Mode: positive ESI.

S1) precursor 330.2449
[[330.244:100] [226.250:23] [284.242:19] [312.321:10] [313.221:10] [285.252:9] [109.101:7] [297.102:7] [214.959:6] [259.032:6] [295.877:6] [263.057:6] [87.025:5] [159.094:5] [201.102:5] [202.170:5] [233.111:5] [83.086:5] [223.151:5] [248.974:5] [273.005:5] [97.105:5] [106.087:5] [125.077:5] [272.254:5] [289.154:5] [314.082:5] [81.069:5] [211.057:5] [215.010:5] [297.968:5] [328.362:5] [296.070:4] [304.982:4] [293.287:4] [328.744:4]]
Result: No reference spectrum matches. No formula scored well. By mass alone: 109.101 C8H13+, 106.087 C4H12NO2+, 83.086 C6H11+, 81.069 C6H9+. Eluted at 5.1 min.

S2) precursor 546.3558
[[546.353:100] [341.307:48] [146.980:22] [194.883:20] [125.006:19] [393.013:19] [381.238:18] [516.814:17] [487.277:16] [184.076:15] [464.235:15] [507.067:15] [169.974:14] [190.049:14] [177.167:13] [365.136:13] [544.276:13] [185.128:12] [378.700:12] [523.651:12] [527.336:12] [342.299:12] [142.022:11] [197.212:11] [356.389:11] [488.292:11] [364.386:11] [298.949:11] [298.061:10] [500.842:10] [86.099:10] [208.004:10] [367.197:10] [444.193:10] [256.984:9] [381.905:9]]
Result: Best ion formula, uncertain: C26H54NNaO7P+. A better scan would help confirm this. Eluted at 5.3 min.

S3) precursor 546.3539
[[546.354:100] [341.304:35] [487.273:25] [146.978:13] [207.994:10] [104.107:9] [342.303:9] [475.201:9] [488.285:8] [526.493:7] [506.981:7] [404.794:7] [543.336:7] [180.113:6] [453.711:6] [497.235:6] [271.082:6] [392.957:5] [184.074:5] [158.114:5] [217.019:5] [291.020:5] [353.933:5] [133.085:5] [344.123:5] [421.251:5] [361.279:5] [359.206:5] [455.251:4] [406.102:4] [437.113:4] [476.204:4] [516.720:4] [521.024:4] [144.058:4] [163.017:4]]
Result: A weak lead: LPC 18:0 or its isomer PC O-18:0, C26H54NO7P, [M+Na]+. Eluted at 5.2 min.

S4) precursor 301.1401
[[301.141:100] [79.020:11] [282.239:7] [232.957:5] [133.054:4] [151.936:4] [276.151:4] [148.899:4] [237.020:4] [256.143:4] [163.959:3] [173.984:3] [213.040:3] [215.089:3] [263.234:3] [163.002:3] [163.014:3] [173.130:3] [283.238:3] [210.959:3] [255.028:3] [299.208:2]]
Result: Ion formula C16H22NaO4+; adduct and structure open. Another ion of the same compound would help confirm this. Eluted at 5.1 min.

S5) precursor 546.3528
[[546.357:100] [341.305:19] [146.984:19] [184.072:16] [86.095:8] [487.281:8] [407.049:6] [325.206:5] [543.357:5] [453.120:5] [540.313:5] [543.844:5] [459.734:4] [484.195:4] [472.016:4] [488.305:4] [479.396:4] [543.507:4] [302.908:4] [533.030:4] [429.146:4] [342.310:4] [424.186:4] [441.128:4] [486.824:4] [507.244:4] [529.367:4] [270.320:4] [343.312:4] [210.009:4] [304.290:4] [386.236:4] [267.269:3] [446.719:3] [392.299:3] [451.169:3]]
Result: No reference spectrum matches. Tentative formulas, best first: C26H54NNaO7P+ 0.19. Neutral losses: C3H9N to 487.281. By mass alone: 86.095 C5H12N+. Eluted at 5.3 min.

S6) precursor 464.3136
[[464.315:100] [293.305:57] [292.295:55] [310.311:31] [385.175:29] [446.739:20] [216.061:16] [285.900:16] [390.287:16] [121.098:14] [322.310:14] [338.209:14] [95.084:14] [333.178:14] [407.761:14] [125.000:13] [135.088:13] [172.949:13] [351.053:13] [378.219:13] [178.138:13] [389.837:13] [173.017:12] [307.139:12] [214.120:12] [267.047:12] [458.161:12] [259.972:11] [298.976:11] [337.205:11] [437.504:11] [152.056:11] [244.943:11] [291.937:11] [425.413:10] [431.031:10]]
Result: Ion formula C23H47NO6P+; adduct and structure open. A better scan would help confirm this. Eluted at 5.0 min.

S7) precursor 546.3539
[[546.352:100][precursor] [487.278:65][C23H45NaO7P+] [104.105:27][C5H14NO+] [341.305:25][C21H41O3+] [543.344:24] [461.262:14][C21H43NaO7P+] [488.283:14] [543.846:13] [524.372:13] [146.981:11][C2H5NaO4P+] [477.230:9] [544.317:8] [184.073:8] [228.975:7] [154.937:7][CO7P+] [506.357:6] [342.313:6] [544.812:5] [443.249:4][C21H41NaO6P+] [136.931:4] [495.230:4] [208.001:4] [247.204:4][C17H27O+] [465.249:3] [86.096:3][C5H12N+] [210.967:3] [478.232:3] [513.817:3] [489.291:3][C23H47NaO7P+] [89.058:3] [334.964:3] [459.218:3] [412.333:2] [525.373:2] [180.955:2] [192.963:2]]
Result: Probably LPC 18:0, C26H54NO7P, as [M+Na]+. Eluted at 5.4 min.

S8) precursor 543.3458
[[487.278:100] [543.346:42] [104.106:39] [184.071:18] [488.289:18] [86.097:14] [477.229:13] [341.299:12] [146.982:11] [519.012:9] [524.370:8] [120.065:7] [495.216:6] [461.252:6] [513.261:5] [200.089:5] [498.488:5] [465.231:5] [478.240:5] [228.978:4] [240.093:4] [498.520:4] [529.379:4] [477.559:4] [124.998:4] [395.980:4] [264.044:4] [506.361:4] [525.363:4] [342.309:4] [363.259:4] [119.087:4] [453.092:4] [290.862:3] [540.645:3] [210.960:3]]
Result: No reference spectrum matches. No formula scored well. By mass alone: 120.065 C4H10NO3+, 104.106 C5H14NO+, 86.097 C5H12N+. Eluted at 5.5 min.

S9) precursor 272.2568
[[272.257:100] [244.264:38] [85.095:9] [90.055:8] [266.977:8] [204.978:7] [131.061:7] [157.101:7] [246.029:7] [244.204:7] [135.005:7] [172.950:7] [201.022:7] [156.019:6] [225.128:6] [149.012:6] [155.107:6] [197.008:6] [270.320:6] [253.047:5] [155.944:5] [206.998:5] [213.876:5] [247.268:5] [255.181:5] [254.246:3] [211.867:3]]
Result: Best ion formula, uncertain: C16H34NO2+. Eluted at 5.0 min.

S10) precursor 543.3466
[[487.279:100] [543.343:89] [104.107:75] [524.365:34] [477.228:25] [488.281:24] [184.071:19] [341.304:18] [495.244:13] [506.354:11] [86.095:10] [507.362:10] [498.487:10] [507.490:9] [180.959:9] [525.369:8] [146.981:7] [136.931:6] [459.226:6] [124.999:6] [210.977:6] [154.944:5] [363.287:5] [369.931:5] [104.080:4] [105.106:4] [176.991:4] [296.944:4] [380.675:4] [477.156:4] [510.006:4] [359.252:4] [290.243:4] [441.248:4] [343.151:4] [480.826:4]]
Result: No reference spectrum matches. No formula scored well. By mass alone: 104.107 C5H14NO+, 86.095 C5H12N+. Eluted at 5.5 min.

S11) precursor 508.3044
[[367.284:100][C22H39O4+] [184.072:58][C5H15NO4P+] [368.289:43] [506.368:33] [104.108:27][C5H14NO+] [506.297:17] [265.256:14] [339.289:13][C21H39O3+] [124.969:11] [450.398:11] [93.877:10] [204.988:10][C6H6O6P+] [257.251:10] [266.269:10] [301.062:10] [315.051:10] [83.000:9] [199.043:9] [302.116:9] [334.284:9] [353.169:9][C15H30O7P+] [308.291:9] [417.493:9] [328.275:9] [365.292:9] [367.453:9] [499.431:8] [195.000:8] [335.009:8] [361.685:8] [481.161:8] [289.135:8] [302.855:7] [458.732:7] [196.011:7] [308.947:7]]
Result: Best ion formula, uncertain: C24H47NO8P+. Likely class: Glycerophospholipids. Eluted at 5.0 min.

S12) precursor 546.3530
[[546.353:100][precursor] [487.279:61][C23H45NaO7P+] [543.344:34] [104.106:33][C5H14NO+] [543.845:20] [488.282:16] [184.072:13] [341.304:12][C21H41O3+] [524.371:7] [544.327:7] [477.223:5] [461.266:5] [146.981:5][C2H5NaO4P+] [207.995:4] [86.097:4][C5H12N+] [506.349:3] [544.822:3] [495.242:3] [529.372:3] [544.794:3] [489.278:3] [342.315:2] [198.972:2] [105.113:2] [544.375:2] [172.952:2] [180.955:2] [478.237:2] [124.998:2] [162.948:2] [240.100:2] [496.248:2] [543.247:2] [341.245:2] [267.268:2] [228.977:2]]
Result: Probably LPC 18:0, C26H54NO7P, as [M+Na]+. Eluted at 5.4 min.

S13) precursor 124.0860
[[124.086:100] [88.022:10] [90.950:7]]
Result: Best ion formula, uncertain: C6H10N3+. A better scan would help confirm this. Eluted at 5.0 min.

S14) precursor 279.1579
[[149.023:100][C8H5O3+] [205.092:30] [167.035:26] [211.947:14] [150.026:10] [162.979:10] [199.099:8] [277.145:8] [80.941:8] [107.033:8][C3H7O4+] [246.995:8] [215.984:8] [276.943:8] [218.896:7] [164.961:6] [151.028:5] [270.913:5]]
Result: Likely formula C16H22O4 ([M+H]+, ion C16H23O4+). Likely class: Benzene and substituted derivatives. Eluted at 5.1 min.
Ranked candidates for C16H22O4 [M+H]+: Diisobutyl phthalate, CC(C)COC(=O)c1ccccc1C(=O)OCC(C)C 0.05; Dibutyl phthalate, CCCCOC(=O)c1ccccc1C(=O)OCCCC 0.04; di-sec-butyl phthalate, CCC(C)OC(=O)c1ccccc1C(=O)OC(C)CC 0.04; not listed 0.87

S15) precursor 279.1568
[[149.024:100][C8H5O3+] [279.154:18] [159.006:12] [243.061:10] [272.938:10] [150.028:10] [217.048:8] [245.072:8] [223.100:8] [273.944:7] [250.156:7] [140.993:7] [168.925:7] [211.932:7] [275.021:6] [275.143:6] [197.018:6] [205.083:6] [97.990:5] [154.087:5] [166.946:5] [121.019:4] [148.974:4]]
Result: Likely formula C16H22O4 ([M+H]+, ion C16H23O4+). Likely class: Benzene and substituted derivatives. A better scan would help confirm this. Eluted at 5.1 min.

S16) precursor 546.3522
[[546.353:100][precursor] [487.280:36][C23H45NaO7P+] [104.107:27][C5H14NO+] [543.347:17] [341.305:10][C21H41O3+] [543.849:10] [544.346:9] [488.281:9] [477.229:6] [184.071:6] [86.096:6][C5H12N+] [146.981:5][C2H5NaO4P+] [524.370:4] [544.819:3] [461.265:3] [495.236:2] [154.939:2] [105.110:2] [478.237:2] [525.362:2] [181.023:2][C3H11NaO5P+] [124.999:1] [534.255:1] [163.012:1] [212.051:1] [162.943:1] [530.373:1] [506.360:1] [315.175:1] [488.231:1] [361.253:1] [228.980:1] [345.664:1] [489.277:1] [487.165:1] [95.089:1]]
Result: Probably LPC 18:0, C26H54NO7P, as [M+Na]+. Eluted at 5.5 min.

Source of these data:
Species: Mus musculus
Acquired on: Bruker impact HD (Q-TOF)
Study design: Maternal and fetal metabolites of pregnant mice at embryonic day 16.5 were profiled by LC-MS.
Time: embryonic day 16.5
Study: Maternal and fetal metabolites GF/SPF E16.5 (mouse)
